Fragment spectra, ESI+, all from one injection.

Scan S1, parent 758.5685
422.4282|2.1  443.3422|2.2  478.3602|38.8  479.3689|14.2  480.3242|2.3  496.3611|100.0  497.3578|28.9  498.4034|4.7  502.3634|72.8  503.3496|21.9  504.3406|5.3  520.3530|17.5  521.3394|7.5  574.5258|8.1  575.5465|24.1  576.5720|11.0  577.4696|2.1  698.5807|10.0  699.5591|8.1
Ion formula probably C42H81NO8P+. This scan alone may not settle the call. Retention 13.5 min.
Peak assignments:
- 497.3578 C25H54O7P+
- 498.4034 C29H57NO3P+
- 502.3634 C27H53NO5P+
- 503.3496 C27H52O6P+
- 504.3406 C26H51NO6P+
- 576.5720 C38H74NO2+

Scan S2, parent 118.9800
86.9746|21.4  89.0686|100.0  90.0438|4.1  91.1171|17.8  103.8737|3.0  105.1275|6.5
Likely inorganic or metal-containing ion. This scan alone may not settle the call. Retention 13.5 min.

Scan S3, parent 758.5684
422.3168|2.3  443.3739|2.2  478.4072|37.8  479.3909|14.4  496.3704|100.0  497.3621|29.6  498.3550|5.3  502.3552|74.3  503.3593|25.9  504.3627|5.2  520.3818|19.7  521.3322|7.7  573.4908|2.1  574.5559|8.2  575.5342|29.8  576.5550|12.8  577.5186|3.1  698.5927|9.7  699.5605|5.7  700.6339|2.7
A weak lead: PC 34:2, C42H80NO8P, [M+H]+. This scan alone may not settle the call. Retention 13.5 min.
Peak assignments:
- 497.3621 C25H54O7P+
- 498.3550 C24H53NO7P+
- 502.3552 C23H53NO8P+
- 574.5559 C38H72NO2+
- 576.5550 C41H70N+

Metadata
Organism: Homo sapiens
Acquired on: LTQ Orbitrap Velos (Thermo Scientific)
Preparation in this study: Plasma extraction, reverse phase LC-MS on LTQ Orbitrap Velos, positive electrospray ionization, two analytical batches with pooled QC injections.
Sample: material: maternal plasma
Data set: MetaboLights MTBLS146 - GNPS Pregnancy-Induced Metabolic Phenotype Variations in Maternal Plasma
Keywords: Homo sapiens
